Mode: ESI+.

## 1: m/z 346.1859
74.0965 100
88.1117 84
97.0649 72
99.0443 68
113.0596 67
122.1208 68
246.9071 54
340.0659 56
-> Tentative composition C16H28NO7+. The spectrum may be mixed. Retention time: 29.9 min. CE 30.
Peak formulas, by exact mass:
  74.0965 = C4H12N+
  88.1117 = C5H14N+
  97.0649 = C6H9O+
  99.0443 = C5H7O2+
  113.0596 = C6H9O2+

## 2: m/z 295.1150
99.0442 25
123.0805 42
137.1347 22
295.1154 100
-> Ion C13H20NaO6+, likely [M+Na]+ of C13H20O6; structure open. This ion alone may not settle the call. The spectrum may be mixed. Retention time: 29.9 min. CE 30.
Peak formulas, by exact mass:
  99.0442 = C5H7O2+
  123.0805 = C8H11O+
  295.1154 = C13H20NaO6+ precursor

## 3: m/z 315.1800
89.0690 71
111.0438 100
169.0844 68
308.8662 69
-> Tentative composition C16H27O6+. This ion alone may not settle the call. The spectrum may be mixed. Retention time: 29.9 min. CE 30.

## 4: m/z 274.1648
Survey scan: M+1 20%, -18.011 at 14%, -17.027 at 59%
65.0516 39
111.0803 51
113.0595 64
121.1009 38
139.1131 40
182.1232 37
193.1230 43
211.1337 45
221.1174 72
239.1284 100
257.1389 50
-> [M+NH4]+ of C13H20O5; best candidate, uncertain: CC1CC(C)(C2OC(=O)C(C)C(O)C2C)OC1=O. Retention time: 29.9 min. CE 30.
Ranked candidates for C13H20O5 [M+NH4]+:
  CC1CC(C)(C2OC(=O)C(C)C(O)C2C)OC1=O: 62%
  CC(=O)C1(C)CC2(O)CC(C)(C(C)=O)OC2(C)O1: 4%
  none of these: 34%
Peak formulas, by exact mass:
  111.0803 = C7H11O+
  113.0595 = C6H9O2+
  121.1009 = C9H13+
  221.1174 = C13H17O3+
  239.1284 = C13H19O4+
  257.1389 = C13H21O5+

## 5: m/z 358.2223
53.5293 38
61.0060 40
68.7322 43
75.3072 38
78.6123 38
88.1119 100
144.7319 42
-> Tentative composition C18H32NO6+. This ion alone may not settle the call. Much of the strong signal is not assigned to this ion. The spectrum may be mixed. Retention time: 29.9 min. CE 30.

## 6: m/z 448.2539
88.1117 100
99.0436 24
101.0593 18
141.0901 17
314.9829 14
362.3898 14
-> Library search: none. No formula scored well. By mass alone: 101.0593 C5H9O2+, 99.0436 C5H7O2+, 88.1117 C5H14N+. The spectrum may be mixed. Retention time: 29.9 min. CE 30.

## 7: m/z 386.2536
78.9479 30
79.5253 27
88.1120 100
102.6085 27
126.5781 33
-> Tentative composition C20H36NO6+. A better scan would help confirm this. Much of the strong signal is not assigned to this ion. The spectrum may be mixed. Retention time: 29.9 min. CE 30.

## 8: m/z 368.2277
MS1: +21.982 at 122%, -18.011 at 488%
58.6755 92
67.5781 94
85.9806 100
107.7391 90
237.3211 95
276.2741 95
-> Tentative composition C16H34NO8+. This ion alone may not settle the call. Much of the strong signal is not assigned to this ion. Retention time: 29.9 min. CE 30.

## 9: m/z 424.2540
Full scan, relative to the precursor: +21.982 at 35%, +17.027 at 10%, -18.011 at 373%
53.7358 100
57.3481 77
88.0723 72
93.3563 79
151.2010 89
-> Tentative composition C19H38NO9+. This ion alone may not settle the call. Much of the strong signal is not assigned to this ion. Retention time: 29.9 min. CE 30.

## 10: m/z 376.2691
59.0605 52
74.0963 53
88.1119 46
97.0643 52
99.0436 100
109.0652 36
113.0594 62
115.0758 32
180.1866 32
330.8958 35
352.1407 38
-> Tentative composition C19H38NO6+. A better scan would help confirm this. The spectrum may be mixed. Retention time: 29.9 min. CE 30.
Peak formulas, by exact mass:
  74.0963 = C4H12N+
  88.1119 = C5H14N+
  97.0643 = C6H9O+
  99.0436 = C5H7O2+
  109.0652 = C7H9O+
  113.0594 = C6H9O2+
  115.0758 = C6H11O2+

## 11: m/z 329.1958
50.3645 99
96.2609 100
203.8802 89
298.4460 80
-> Tentative composition C17H29O6+. This ion alone may not settle the call. Much of the strong signal is not assigned to this ion. The spectrum may be mixed. Retention time: 29.9 min. CE 30.

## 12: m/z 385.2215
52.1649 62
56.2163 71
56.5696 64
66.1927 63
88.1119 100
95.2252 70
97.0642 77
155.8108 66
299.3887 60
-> Tentative composition C20H33O7+. This ion alone may not settle the call. Much of the strong signal is not assigned to this ion. The spectrum may be mixed. Retention time: 29.9 min. CE 30.

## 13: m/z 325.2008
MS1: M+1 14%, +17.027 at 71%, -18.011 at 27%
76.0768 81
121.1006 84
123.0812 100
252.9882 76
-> The ion is C18H29O5+. A better scan would help confirm this. Retention time: 29.9 min. CE 30.
Peak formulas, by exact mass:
  121.1006 = C9H13+
  123.0812 = C8H11O+

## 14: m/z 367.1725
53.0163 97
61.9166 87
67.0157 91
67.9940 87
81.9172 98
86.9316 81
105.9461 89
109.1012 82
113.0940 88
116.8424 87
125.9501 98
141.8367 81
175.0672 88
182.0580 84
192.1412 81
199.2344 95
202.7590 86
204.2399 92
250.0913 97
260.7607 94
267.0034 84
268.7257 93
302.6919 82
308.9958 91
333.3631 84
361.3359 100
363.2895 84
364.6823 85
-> The ion is C17H28NaO7+. This ion alone may not settle the call. Much of the strong signal is not assigned to this ion. The spectrum may be mixed. Retention time: 29.9 min. CE 30.

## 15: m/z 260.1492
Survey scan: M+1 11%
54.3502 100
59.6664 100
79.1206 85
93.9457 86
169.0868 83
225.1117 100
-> Tentative composition C12H22NO5+. Much of the strong signal is not assigned to this ion. Retention time: 29.9 min. CE 30.

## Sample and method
Source: Caenorhabditis elegans
Mass spectrometer: Thermo Orbitrap ID-X Tribrid
Sample: medium: NGM plates with OP50, 51 mM NaCl; method: positive mode lipidomics, C18; time: day 1 adult; material: whole worms (day 1 adults); genotype: osm-8(dr170) mutant; chromatography: Reversed phase; Thermo Accucore Vanquish C18+ UHPLC (100 x 2.1mm, 1.5um)
Study: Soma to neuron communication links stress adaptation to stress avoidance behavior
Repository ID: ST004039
